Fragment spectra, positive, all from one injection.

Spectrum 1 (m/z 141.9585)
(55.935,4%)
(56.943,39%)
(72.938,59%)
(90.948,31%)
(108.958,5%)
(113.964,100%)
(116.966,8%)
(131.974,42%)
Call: Likely inorganic or metal-containing ion. It comes off at 31 s.

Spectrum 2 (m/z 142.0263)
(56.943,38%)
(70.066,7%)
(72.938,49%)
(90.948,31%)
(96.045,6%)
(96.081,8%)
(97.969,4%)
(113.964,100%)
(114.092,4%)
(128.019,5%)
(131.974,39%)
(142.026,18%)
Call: Likely inorganic or metal-containing ion. It comes off at 17 s.

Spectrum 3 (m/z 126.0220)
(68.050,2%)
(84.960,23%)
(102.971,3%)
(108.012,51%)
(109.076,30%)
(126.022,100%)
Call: Taurine, NCCS(=O)(=O)O; C2H7NO3S, [M+H]+. No standard was run. It comes off at 16 s.

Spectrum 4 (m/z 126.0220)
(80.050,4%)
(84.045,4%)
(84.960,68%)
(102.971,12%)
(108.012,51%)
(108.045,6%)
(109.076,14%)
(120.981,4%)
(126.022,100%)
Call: Taurine, NCCS(=O)(=O)O; C2H7NO3S, [M+H]+. No standard was run. It comes off at 27 s.

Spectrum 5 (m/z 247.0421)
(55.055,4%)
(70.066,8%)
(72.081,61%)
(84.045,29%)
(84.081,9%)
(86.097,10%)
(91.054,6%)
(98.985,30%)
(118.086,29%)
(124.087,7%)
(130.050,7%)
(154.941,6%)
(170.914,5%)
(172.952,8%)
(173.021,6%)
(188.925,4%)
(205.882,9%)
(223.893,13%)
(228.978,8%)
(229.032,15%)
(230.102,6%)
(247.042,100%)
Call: Mass differences fit H2O to 229.032. Fragments with one fitting formula: 91.054 C7H7+. No confident formula. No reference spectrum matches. It comes off at 37 s.

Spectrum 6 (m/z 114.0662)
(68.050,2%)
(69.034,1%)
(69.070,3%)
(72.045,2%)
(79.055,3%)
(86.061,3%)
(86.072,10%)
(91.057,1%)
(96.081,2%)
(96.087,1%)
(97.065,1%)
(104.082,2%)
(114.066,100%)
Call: Tentatively Creatinine, CN1CC(=O)NC1=N or a related isomer (C4H7N3O, [M+H]+). It comes off at 11 s.

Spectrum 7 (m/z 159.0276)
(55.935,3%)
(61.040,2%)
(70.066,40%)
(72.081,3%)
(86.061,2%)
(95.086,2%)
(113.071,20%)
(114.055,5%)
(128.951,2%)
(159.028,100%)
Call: No confident formula. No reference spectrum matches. It comes off at 18 s.

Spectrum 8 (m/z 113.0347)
(67.055,3%)
(69.034,2%)
(70.029,36%) = C3H4NO+ (loss of HNCO)
(95.024,3%) = C4H3N2O+ (loss of H2O)
(95.050,2%)
(96.008,21%) = C4H2NO2+ (loss of NH3)
(113.035,100%) = precursor
Call: Tentatively Uracil, O=c1cc[nH]c(=O)[nH]1 (C4H4N2O2, [M+H]+). Class: Diazines. It comes off at 30 s.
Chance of each structure for C4H4N2O2 [M+H]+: Uracil, O=c1cc[nH]c(=O)[nH]1, p=67%; none of these, p=33%

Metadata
MS platform: Q Exactive Plus
Method: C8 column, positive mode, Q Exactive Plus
Run type: pooled QC
Study: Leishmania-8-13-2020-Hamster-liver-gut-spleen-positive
